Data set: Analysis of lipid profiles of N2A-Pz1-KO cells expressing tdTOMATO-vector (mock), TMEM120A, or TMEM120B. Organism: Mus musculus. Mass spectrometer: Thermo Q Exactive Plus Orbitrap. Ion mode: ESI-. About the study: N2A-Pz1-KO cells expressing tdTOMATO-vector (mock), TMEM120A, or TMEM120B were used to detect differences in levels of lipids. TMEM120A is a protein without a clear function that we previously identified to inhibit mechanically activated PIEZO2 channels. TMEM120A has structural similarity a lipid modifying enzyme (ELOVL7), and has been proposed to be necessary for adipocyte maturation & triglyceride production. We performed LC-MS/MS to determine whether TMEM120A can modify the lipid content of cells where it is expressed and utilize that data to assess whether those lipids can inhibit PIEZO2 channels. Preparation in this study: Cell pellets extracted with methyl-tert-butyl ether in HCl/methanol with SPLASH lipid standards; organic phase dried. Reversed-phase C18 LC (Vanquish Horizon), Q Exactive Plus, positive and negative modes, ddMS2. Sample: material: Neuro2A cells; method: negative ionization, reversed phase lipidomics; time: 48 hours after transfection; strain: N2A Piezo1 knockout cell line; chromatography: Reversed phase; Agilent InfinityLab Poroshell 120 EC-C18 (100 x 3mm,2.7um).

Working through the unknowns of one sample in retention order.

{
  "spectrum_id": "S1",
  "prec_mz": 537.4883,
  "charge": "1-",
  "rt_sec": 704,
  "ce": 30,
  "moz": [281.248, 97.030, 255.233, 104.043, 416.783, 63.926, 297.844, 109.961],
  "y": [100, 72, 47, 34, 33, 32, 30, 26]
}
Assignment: Tentative composition C34H65O4-. (p = 0.81).
Peak formulas, by exact mass: 281.248: C18H33O2- | 255.233: C16H31O2- | 97.030: C5H5O2-

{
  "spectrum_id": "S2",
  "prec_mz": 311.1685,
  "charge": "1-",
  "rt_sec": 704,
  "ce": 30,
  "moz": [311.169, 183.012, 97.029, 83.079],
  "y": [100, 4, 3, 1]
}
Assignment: Tentatively C11-LAS, CCCCCCC(CCCC)c1ccc(S(=O)(=O)O)cc1 or a related isomer (C17H28O3S, [M-H]-). (p = 0.53).
Peak formulas, by exact mass: 311.169: C17H27O3S- precursor | 183.012: C8H7O3S- | 97.029: C5H5O2-
Possible structures for C17H28O3S [M-H]- (probability): 23% C11-LAS, CCCCCCC(CCCC)c1ccc(S(=O)(=O)O)cc1 | 5% 4-undecan-3-ylbenzenesulfonic acid, CCCCCCCCC(CC)c1ccc(S(=O)(=O)O)cc1 | 72% other

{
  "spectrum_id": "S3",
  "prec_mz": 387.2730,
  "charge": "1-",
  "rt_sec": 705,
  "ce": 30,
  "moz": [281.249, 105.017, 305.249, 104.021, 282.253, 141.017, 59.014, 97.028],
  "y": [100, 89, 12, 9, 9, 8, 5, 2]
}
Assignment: By mass alone: 59.014 C2H3O2-.

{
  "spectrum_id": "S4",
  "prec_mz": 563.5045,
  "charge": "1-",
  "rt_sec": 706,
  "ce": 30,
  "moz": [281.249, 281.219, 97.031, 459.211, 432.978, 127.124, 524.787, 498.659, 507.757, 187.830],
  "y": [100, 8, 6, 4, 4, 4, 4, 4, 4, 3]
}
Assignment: Tentative composition C36H67O4-. (p = 0.84).
Peak formulas, by exact mass: 281.249: C18H33O2-

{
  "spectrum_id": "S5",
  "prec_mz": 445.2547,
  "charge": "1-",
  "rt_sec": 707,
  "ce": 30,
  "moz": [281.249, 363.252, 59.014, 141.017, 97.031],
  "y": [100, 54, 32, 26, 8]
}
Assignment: A weak lead: FA 22:4, C22H36O2, [M+CF3COO]-. This ion alone may not settle the call. (p = 0.54).
Peak formulas, by exact mass: 281.249: C18H33O2- | 141.017: C4H4F3O2- | 59.014: C2H3O2-

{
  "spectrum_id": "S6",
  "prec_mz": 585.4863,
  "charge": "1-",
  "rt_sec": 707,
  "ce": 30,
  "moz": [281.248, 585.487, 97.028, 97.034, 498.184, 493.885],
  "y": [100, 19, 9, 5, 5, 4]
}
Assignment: Tentatively FAHFA 36:1, CCCCCCCCC=CCCCCCCCC(=O)OC(CCCCCCCCC)CCCCCCCC(=O)O or a related isomer (C36H68O4, [M+Na-2H]-). This ion alone may not settle the call. (p = 0.67).
Peak formulas, by exact mass: 585.487: C36H66NaO4- precursor | 281.248: C18H33O2- | 97.028: C3H6NaO2-

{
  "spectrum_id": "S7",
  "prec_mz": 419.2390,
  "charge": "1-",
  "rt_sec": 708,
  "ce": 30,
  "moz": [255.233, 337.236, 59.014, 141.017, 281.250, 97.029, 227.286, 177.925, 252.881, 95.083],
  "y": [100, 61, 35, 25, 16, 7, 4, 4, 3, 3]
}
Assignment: A weak lead: FA 20:3, C20H34O2, [M+CF3COO]-. This ion alone may not settle the call. (p = 0.52).
Peak formulas, by exact mass: 281.250: C18H33O2- | 255.233: C16H31O2- | 97.029: C5H5O2- | 59.014: C2H3O2-

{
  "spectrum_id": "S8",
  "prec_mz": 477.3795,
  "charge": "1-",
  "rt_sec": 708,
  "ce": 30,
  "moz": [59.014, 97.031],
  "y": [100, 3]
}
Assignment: By mass alone: 59.014 C2H3O2-. Tentative formulas, best first: C26H53O7-, score 0.61. Top candidate: [M-H]- of C26H54O7.

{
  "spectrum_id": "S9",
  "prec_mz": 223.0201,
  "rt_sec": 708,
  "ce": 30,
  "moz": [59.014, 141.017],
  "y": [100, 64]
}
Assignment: Likely salt cluster ion: C6H9O6Na2-. (p = 0.97)

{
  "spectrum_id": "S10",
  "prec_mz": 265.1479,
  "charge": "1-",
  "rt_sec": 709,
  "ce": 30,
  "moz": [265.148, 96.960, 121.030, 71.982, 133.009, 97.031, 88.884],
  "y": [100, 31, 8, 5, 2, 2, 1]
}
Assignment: Likely Dodecyl sulfate, CCCCCCCCCCCCOS(=O)(=O)O or a close isomer (C12H26O4S, [M-H]-). Likely class: Organic sulfuric acids and derivatives. (p = 0.73).
Peak formulas, by exact mass: 265.148: C12H25O4S- precursor | 96.960: HO4S-
Possible structures for C12H26O4S [M-H]- (probability): 73% Dodecyl sulfate, CCCCCCCCCCCCOS(=O)(=O)O | 27% other

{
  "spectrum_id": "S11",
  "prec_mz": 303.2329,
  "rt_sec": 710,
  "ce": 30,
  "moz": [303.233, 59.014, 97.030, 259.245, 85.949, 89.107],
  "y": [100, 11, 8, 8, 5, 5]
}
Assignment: Ion C20H31O2-, likely [M-H]- of C20H32O2; structure open. (p = 0.84).
Peak formulas, by exact mass: 303.233: C20H31O2- precursor | 259.245: C19H31- (loss of CO2) | 97.030: C5H5O2- | 59.014: C2H3O2-

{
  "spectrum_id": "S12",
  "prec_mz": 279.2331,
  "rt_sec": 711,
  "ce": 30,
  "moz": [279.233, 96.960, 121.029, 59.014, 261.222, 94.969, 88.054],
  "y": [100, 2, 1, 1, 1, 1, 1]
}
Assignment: The ion is C18H31O2-.

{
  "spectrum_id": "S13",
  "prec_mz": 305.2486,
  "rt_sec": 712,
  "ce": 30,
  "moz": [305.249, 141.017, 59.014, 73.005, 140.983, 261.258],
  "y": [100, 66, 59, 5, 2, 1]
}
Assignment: The ion is C20H33O2-. A better scan would help confirm this.

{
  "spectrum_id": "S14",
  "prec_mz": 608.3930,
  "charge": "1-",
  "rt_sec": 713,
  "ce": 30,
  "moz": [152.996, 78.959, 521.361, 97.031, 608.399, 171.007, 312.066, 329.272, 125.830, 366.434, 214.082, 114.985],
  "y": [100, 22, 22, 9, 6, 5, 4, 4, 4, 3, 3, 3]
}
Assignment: Likely the lipid PS O-24:0 (C30H60NO9P, [M-H]-). (p = 0.82).
Peak formulas, by exact mass: 608.399: C30H59NO9P- precursor | 521.361: C27H54O7P- (loss of C3H5NO2) | 171.007: C3H8O6P- | 152.996: C3H6O5P- | 78.959: O3P-

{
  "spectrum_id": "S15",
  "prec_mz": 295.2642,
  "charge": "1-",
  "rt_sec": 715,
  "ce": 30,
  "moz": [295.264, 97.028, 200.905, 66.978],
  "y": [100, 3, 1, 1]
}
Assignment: Tentative composition C19H35O2-.
